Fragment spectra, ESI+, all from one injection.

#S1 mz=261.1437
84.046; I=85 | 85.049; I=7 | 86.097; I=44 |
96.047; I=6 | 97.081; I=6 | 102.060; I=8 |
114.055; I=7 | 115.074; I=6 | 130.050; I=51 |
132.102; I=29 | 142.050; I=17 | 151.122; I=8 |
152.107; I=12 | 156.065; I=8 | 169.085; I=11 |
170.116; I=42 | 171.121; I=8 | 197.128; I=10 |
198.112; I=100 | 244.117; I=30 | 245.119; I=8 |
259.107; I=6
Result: Likely gamma-Glutamylleucine, CC(C)CC(NC(=O)CCC(N)C(=O)O)C(=O)O or a close isomer (C11H20N2O5, [M+H]+). Retention time: 0.8 min.
Possible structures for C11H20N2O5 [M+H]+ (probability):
  gamma-Glutamylleucine, CC(C)CC(NC(=O)CCC(N)C(=O)O)C(=O)O, p=46%
  gamma-Glu-Ile, CCC(C)C(NC(=O)CCC(N)C(=O)O)C(=O)O, p=5%
  CC(C)CC(NC(CCC(N)=O)C(=O)O)C(=O)O, p=4%
  Glu-Leu, CC(C)CC(NC(=O)C(N)CCC(=O)O)C(=O)O, p=3%
  none of these, p=42%
Fragment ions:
  244.117: C11H18NO5+ (loss of NH3)
  198.112: C10H16NO3+ (loss of CH5NO2)
  197.128: C10H17N2O2+ (loss of CH2O2 + H2O)
  170.116: C9H16NO2+ (loss of C2H5NO3)
  169.085: C9H13O3+ (loss of C2H8N2O2)
  156.065: C7H10NO3+
  152.107: C9H14NO+
  151.122: C9H15N2+
  142.050: C6H8NO3+
  132.102: C6H14NO2+
  130.050: C5H8NO3+
  114.055: C5H8NO2+
  86.097: C5H12N+

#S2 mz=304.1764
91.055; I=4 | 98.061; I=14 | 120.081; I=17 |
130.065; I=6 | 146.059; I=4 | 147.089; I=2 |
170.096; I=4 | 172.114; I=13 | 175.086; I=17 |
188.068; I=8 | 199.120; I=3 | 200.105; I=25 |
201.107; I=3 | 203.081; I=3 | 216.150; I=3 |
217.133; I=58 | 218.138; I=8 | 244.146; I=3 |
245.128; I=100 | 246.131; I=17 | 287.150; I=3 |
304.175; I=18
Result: Likely N=C(N)NCCCC1NC(=O)C(Cc2ccccc2)NC1=O or a close isomer (C15H21N5O2, [M+H]+). Class: Carboxylic acids and derivatives. Retention time: 0.8 min.
Possible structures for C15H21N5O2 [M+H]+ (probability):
  N=C(N)NCCCC1NC(=O)C(Cc2ccccc2)NC1=O, p=79%
  none of these, p=21%
Fragment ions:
  304.175: C15H22N5O2+ precursor
  245.128: C14H17N2O2+ (loss of CH5N3)
  217.133: C13H17N2O+ (loss of C2H5N3O)
  175.086: C10H11N2O+
  170.096: C12H12N+
  130.065: C9H8N+
  120.081: C8H10N+
  98.061: C5H8NO+

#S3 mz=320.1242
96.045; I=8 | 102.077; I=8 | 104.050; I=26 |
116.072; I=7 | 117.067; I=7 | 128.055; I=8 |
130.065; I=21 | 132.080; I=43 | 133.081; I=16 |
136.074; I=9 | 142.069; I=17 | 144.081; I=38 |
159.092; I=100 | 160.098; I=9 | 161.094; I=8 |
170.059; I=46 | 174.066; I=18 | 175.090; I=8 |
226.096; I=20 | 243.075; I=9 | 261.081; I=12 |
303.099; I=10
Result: Likely Tryptophyl-Aspartate, NC(Cc1c[nH]c2ccccc12)C(=O)NC(CC(=O)O)C(=O)O or a close isomer (C15H17N3O5, [M+H]+). Retention time: 0.7 min.
Possible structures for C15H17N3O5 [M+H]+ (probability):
  Tryptophyl-Aspartate, NC(Cc1c[nH]c2ccccc12)C(=O)NC(CC(=O)O)C(=O)O, p=79%
  none of these, p=21%
Fragment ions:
  303.099: C15H15N2O5+ (loss of NH3)
  243.075: C13H11N2O3+ (loss of C2H7NO2)
  226.096: C13H12N3O+ (loss of C2H6O4)
  174.066: C9H8N3O+
  170.059: C11H8NO+
  159.092: C10H11N2+
  144.081: C10H10N+
  136.074: C8H10NO+
  132.080: C9H10N+
  130.065: C9H8N+
  117.067: C4H9N2O2+
  116.072: C5H10NO2+
  104.050: C7H6N+
  96.045: C5H6NO+

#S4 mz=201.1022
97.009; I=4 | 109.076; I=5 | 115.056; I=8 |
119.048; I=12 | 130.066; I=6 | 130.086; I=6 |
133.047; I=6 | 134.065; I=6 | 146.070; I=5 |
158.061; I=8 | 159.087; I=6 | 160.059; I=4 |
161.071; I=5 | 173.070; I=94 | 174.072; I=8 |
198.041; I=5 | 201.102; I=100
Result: Best ion formula, uncertain: C12H13N2O+. Retention time: 1.1 min.
Fragment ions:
  201.102: C12H13N2O+ precursor
  173.070: C10H9N2O+ (loss of C2H4)
  161.071: C9H9N2O+ (loss of C3H4)
  158.061: C10H8NO+ (loss of C2H5N)
  130.066: C9H8N+ (loss of C3H5NO)
  119.048: C8H7O+ (loss of C4H6N2)
  109.076: C6H9N2+ (loss of C6H4O)

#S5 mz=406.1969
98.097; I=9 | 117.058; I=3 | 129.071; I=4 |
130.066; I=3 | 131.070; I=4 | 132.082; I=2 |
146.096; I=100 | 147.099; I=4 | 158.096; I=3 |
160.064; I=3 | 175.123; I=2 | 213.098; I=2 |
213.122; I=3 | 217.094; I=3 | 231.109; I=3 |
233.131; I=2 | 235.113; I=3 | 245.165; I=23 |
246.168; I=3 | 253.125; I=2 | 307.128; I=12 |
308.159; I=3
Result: Best ion formula, uncertain: C20H28N3O6+. Retention time: 3.1 min.
Fragment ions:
  307.128: C15H19N2O5+ (loss of C5H9NO)
  245.165: C15H21N2O+
  146.096: C10H12N+
  98.097: C6H12N+

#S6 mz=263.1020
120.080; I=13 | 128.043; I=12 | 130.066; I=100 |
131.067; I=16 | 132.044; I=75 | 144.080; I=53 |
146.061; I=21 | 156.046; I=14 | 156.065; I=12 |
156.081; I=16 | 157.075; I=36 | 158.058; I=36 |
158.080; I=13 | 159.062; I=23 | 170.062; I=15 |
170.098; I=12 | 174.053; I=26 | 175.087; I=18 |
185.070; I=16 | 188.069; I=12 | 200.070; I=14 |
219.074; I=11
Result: Ion C13H15N2O4+, likely [M+H]+ of C13H14N2O4; structure open. A better scan would help confirm this. Retention time: 1.6 min.
Possible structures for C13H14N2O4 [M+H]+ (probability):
  CC(=O)N1C(C(=O)O)CC2(O)c3ccccc3NC12, p=24%
  none of these, p=76%
Fragment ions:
  200.070: C12H10NO2+ (loss of CH5NO2)
  188.069: C11H10NO2+ (loss of C2H5NO2)
  185.070: C11H9N2O+ (loss of C2H6O3)
  175.087: C10H11N2O+ (loss of C3H4O3)
  174.053: C10H8NO2+ (loss of C3H7NO2)
  157.075: C10H9N2+
  156.081: C11H10N+
  156.065: C7H10NO3+
  146.061: C9H8NO+
  144.080: C10H10N+
  132.044: C8H6NO+
  130.066: C9H8N+
  120.080: C8H10N+

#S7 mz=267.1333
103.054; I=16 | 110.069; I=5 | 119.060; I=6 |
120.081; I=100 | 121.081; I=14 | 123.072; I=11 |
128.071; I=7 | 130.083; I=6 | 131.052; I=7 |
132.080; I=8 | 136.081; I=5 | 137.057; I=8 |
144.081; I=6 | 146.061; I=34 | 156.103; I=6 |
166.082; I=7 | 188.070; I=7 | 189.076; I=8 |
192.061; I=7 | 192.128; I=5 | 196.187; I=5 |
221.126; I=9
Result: Ion C13H19N2O4+, likely [M+H]+ of C13H18N2O4; structure open. Retention time: 0.9 min.
Fragment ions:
  188.070: C11H10NO2+ (loss of C2H9NO2)
  156.103: C8H14NO2+
  146.061: C9H8NO+
  144.081: C10H10N+
  137.057: C3H9N2O4+
  132.080: C9H10N+
  128.071: C6H10NO2+
  120.081: C8H10N+
  119.060: C7H7N2+
  103.054: C8H7+

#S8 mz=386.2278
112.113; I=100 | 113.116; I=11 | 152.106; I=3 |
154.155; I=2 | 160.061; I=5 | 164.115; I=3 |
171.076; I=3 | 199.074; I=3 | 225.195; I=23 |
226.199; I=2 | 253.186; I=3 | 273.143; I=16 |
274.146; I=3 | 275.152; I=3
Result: Best ion formula, uncertain: C18H32N3O6+. Retention time: 3.2 min.
Fragment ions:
  273.143: C12H21N2O5+
  225.195: C13H25N2O+
  160.061: C6H10NO4+
  112.113: C7H14N+

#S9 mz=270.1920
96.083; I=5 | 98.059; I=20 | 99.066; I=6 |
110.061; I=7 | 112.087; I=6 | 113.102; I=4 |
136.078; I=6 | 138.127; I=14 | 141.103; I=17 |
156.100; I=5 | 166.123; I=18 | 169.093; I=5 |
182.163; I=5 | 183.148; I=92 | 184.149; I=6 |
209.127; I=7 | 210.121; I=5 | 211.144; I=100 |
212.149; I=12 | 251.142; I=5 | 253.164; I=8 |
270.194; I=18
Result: [M+H]+ of C12H23N5O2; a weak lead is cyclo(L-Leu-Arg), CC(C)CC1NC(=O)C(CCCNC(=N)N)NC1=O or something close to it. Retention time: 0.7 min.
Possible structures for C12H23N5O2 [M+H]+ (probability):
  cyclo(L-Leu-Arg), CC(C)CC1NC(=O)C(CCCNC(=N)N)NC1=O, p=60%
  CCC(C)C1NC(=O)C(CCCNC(=N)N)NC1=O (in silico), p=5%
  none of these, p=35%
Fragment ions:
  270.194: C12H24N5O2+ precursor
  253.164: C12H21N4O2+ (loss of NH3)
  211.144: C11H19N2O2+ (loss of CH5N3)
  183.148: C10H19N2O+ (loss of C2H5N3O)
  166.123: C10H16NO+
  141.103: C7H13N2O+
  138.127: C9H16N+
  112.087: C5H10N3+
  98.059: C5H8NO+

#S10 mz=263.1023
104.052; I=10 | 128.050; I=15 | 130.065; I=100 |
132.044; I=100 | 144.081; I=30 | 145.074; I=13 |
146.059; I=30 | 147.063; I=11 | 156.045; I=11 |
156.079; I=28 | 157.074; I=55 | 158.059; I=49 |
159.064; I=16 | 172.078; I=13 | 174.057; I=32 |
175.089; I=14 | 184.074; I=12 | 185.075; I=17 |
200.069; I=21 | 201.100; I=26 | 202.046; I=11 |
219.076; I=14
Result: Best ion formula, uncertain: C13H15N2O4+. A better scan would help confirm this. Retention time: 1.6 min.
Possible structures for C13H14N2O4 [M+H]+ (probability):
  CC(=O)N1C(C(=O)O)CC2(O)c3ccccc3NC12, p=21%
  none of these, p=79%
Fragment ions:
  219.076: C11H11N2O3+ (loss of C2H4O)
  200.069: C12H10NO2+ (loss of CH5NO2)
  184.074: C12H10NO+ (loss of CH5NO3)
  158.059: C10H8NO+
  157.074: C10H9N2+
  156.045: C10H6NO+
  146.059: C9H8NO+
  144.081: C10H10N+
  132.044: C8H6NO+
  130.065: C9H8N+
  128.050: C9H6N+

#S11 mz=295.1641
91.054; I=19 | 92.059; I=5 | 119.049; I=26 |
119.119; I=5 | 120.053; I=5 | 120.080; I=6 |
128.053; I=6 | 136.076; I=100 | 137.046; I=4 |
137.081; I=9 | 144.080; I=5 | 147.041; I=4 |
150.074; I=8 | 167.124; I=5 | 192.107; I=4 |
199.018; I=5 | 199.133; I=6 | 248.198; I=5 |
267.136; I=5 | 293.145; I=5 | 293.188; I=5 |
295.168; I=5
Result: Likely H-Tyr-Leu-OH, CC(C)CC(NC(=O)C(N)Cc1ccc(O)cc1)C(=O)O or a close isomer (C15H22N2O4, [M+H]+). Class: Carboxylic acids and derivatives. Retention time: 1.8 min.
Possible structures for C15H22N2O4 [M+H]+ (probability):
  H-Tyr-Leu-OH, CC(C)CC(NC(=O)C(N)Cc1ccc(O)cc1)C(=O)O, p=38%
  H-Tyr-Ile-OH, CCC(C)C(NC(=O)C(N)Cc1ccc(O)cc1)C(=O)O, p=9%
  none of these, p=53%
Fragment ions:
  295.168: C15H23N2O4+ precursor
  199.133: C11H19O3+ (loss of C4H4N2O)
  147.041: C4H7N2O4+
  144.080: C10H10N+
  136.076: C8H10NO+
  120.080: C8H10N+
  119.119: C5H15N2O+
  119.049: C8H7O+
  91.054: C7H7+

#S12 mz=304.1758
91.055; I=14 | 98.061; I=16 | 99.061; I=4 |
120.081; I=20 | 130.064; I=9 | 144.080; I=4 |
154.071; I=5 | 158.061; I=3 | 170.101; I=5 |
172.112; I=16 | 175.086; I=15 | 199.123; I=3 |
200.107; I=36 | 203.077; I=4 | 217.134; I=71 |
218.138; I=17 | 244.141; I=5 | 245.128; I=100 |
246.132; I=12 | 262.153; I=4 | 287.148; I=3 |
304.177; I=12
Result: Likely N=C(N)NCCCC1NC(=O)C(Cc2ccccc2)NC1=O or a close isomer (C15H21N5O2, [M+H]+). Retention time: 0.8 min.
Possible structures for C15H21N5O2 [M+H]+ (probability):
  N=C(N)NCCCC1NC(=O)C(Cc2ccccc2)NC1=O, p=78%
  none of these, p=22%
Fragment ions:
  304.177: C15H22N5O2+ precursor
  245.128: C14H17N2O2+ (loss of CH5N3)
  217.134: C13H17N2O+ (loss of C2H5N3O)
  200.107: C13H14NO+
  175.086: C10H11N2O+
  172.112: C12H14N+
  154.071: C5H8N5O+
  130.064: C9H8N+
  120.081: C8H10N+
  98.061: C5H8NO+
  91.055: C7H7+

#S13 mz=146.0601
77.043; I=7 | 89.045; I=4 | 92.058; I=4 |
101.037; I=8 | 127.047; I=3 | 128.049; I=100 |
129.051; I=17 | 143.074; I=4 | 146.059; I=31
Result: The ion is C9H8NO+. Class: Isoquinolines and derivatives. A better scan would help confirm this. Retention time: 2.8 min.
Fragment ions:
  146.059: C9H8NO+ precursor
  128.049: C9H6N+ (loss of H2O)
  101.037: C8H5+ (loss of CH3NO)

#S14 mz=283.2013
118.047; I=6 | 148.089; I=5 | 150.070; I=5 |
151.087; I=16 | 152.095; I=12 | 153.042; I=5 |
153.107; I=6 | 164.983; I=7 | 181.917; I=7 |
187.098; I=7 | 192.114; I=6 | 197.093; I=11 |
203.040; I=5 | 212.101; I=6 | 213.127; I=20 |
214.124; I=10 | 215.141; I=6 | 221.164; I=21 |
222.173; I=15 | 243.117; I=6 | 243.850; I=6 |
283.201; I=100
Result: Ranked ion formulas (unconfirmed): C15H27N2O3+ (score 0.19, explains 49%). Retention time: 2.0 min.

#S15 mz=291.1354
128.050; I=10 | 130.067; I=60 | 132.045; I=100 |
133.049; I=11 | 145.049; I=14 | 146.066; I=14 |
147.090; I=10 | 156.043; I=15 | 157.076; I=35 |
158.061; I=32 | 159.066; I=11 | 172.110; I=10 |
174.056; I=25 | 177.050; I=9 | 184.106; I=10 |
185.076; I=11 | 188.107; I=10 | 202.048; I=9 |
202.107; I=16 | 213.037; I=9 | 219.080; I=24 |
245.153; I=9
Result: Ion C15H19N2O4+, likely [M+H]+ of C15H18N2O4; structure open. A better scan would help confirm this. Retention time: 3.6 min.
Fragment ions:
  202.107: C9H16NO4+ (loss of C6H3N)
  202.048: C11H8NO3+ (loss of C4H11NO)
  188.107: C12H14NO+
  172.110: C12H14N+
  158.061: C10H8NO+
  157.076: C10H9N2+
  156.043: C10H6NO+
  147.090: C9H11N2+
  145.049: C6H9O4+
  132.045: C8H6NO+
  128.050: C9H6N+

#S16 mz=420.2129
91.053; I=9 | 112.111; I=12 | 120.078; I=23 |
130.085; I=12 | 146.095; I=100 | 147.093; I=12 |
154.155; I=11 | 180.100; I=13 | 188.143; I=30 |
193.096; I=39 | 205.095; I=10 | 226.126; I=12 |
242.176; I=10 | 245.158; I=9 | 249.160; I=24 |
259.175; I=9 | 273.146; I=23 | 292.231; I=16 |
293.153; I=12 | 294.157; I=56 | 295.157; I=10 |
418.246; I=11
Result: By mass alone: 112.111 C7H14N+. Retention time: 3.5 min.

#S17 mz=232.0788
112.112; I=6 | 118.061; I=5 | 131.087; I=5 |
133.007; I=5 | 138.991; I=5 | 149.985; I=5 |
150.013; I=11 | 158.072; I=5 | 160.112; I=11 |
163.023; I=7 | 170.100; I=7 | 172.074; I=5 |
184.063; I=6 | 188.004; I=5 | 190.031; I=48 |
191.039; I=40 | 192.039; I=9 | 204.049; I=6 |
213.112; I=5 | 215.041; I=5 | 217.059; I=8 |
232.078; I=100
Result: The ion is C13H14NOS+. A better scan would help confirm this. Retention time: 1.8 min.
Fragment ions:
  232.078: C13H14NOS+ precursor
  204.049: C11H10NOS+ (loss of C2H4)
  190.031: C10H8NOS+ (loss of C3H6)
  172.074: C11H10NO+ (loss of C2H4S)
  160.112: C11H14N+ (loss of C2OS)

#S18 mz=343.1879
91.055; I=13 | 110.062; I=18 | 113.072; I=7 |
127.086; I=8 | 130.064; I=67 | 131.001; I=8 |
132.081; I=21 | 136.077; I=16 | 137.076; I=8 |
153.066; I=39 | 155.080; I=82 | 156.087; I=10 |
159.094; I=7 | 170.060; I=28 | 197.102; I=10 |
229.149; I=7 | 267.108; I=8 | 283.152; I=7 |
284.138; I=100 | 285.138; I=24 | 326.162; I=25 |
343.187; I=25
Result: [M+H]+ of C17H22N6O2; a weak lead is NC(N)=NCCCC1NC(=O)C(Cc2c[nH]c3ccccc23)NC1=O or something close to it. Retention time: 0.9 min.
Possible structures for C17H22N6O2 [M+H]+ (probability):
  NC(N)=NCCCC1NC(=O)C(Cc2c[nH]c3ccccc23)NC1=O, p=51%
  none of these, p=49%
Fragment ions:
  343.187: C17H23N6O2+ precursor
  326.162: C17H20N5O2+ (loss of NH3)
  284.138: C16H18N3O2+ (loss of CH5N3)
  197.102: C8H13N4O2+
  170.060: C11H8NO+
  156.087: C5H10N5O+
  155.080: C7H11N2O2+
  153.066: C7H9N2O2+
  136.077: C8H10NO+
  132.081: C9H10N+
  130.064: C9H8N+
  127.086: C6H11N2O+
  113.072: C5H9N2O+
  91.055: C7H7+

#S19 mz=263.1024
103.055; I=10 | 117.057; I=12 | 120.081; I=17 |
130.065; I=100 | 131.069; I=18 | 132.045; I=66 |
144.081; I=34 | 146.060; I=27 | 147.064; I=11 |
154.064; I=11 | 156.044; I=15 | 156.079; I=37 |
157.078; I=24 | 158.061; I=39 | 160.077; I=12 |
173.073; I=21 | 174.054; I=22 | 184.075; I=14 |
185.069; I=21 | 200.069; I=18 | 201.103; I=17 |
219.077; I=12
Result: Ranked ion formulas (unconfirmed): C13H15N2O4+ (score 0.81, explains 90%). The first would be C13H14N2O4 as [M+H]+. Under C13H15N2O4+: fragment formulas: 219.077 C11H11N2O3+, 201.103 C12H13N2O+, 200.069 C12H10NO2+, 185.069 C11H9N2O+, 184.075 C12H10NO+, 174.054 C10H8NO2+, 160.077 C10H10NO+, 158.061 C10H8NO+, 156.044 C10H6NO+, 154.064 C11H8N+, 146.060 C9H8NO+, 144.081 C10H10N+, 132.045 C8H6NO+, 130.065 C9H8N+, 120.081 C8H10N+, 103.055 C8H7+. Retention time: 2.3 min.

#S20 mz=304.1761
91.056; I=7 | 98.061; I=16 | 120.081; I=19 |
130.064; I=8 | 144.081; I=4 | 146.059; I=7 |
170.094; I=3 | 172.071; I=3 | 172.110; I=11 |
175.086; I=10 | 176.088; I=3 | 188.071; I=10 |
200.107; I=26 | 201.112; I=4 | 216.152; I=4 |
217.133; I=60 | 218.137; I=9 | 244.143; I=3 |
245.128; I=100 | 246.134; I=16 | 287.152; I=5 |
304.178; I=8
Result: Likely N=C(N)NCCCC1NC(=O)C(Cc2ccccc2)NC1=O or a close isomer (C15H21N5O2, [M+H]+). Class: Carboxylic acids and derivatives. Retention time: 0.8 min.
Possible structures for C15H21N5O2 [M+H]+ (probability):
  N=C(N)NCCCC1NC(=O)C(Cc2ccccc2)NC1=O, p=73%
  none of these, p=27%
Fragment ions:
  304.178: C15H22N5O2+ precursor
  287.152: C15H19N4O2+ (loss of NH3)
  245.128: C14H17N2O2+ (loss of CH5N3)
  217.133: C13H17N2O+ (loss of C2H5N3O)
  200.107: C13H14NO+
  188.071: C11H10NO2+
  175.086: C10H11N2O+
  146.059: C9H8NO+
  144.081: C10H10N+
  130.064: C9H8N+
  120.081: C8H10N+

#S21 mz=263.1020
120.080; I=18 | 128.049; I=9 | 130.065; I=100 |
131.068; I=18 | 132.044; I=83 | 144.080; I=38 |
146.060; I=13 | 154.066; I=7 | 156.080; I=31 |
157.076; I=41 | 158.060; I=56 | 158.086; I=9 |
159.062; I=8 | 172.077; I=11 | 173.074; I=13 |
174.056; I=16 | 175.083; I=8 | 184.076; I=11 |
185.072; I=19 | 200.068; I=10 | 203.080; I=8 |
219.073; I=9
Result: Ion C13H15N2O4+, likely [M+H]+ of C13H14N2O4; structure open. A better scan would help confirm this. Retention time: 1.8 min.
Possible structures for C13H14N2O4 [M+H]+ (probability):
  CC(=O)N1C(C(=O)O)CC2(O)c3ccccc3NC12, p=24%
  none of these, p=76%
Fragment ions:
  203.080: C11H11N2O2+ (loss of C2H4O2)
  185.072: C11H9N2O+ (loss of C2H6O3)
  184.076: C12H10NO+ (loss of CH5NO3)
  174.056: C10H8NO2+ (loss of C3H7NO2)
  172.077: C11H10NO+ (loss of C2H5NO3)
  158.060: C10H8NO+
  157.076: C10H9N2+
  156.080: C11H10N+
  154.066: C11H8N+
  146.060: C9H8NO+
  144.080: C10H10N+
  132.044: C8H6NO+
  130.065: C9H8N+
  128.049: C9H6N+
  120.080: C8H10N+

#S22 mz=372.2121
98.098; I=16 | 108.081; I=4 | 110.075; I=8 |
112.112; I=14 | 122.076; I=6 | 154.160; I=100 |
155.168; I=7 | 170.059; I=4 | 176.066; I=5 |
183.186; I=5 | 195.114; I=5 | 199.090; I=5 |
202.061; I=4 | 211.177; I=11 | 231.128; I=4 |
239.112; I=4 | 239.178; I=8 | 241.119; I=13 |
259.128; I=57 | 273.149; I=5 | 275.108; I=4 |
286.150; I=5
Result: Best ion formula, uncertain: C17H30N3O6+. This ion alone may not settle the call. Retention time: 2.7 min.
Fragment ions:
  259.128: C11H19N2O5+
  241.119: C11H17N2O4+
  202.061: C10H8N3O2+
  195.114: C10H15N2O2+
  183.186: C11H23N2+
  176.066: C5H10N3O4+
  170.059: C11H8NO+
  154.160: C10H20N+
  112.112: C7H14N+
  108.081: C7H10N+
  98.098: C6H12N+

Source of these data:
Organism: Mus musculus
Mass spectrometer: impact
Method: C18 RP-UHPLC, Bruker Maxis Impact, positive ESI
Material: caecum tissue
Health: healthy
Extract: methanol-water (1:1)
Project: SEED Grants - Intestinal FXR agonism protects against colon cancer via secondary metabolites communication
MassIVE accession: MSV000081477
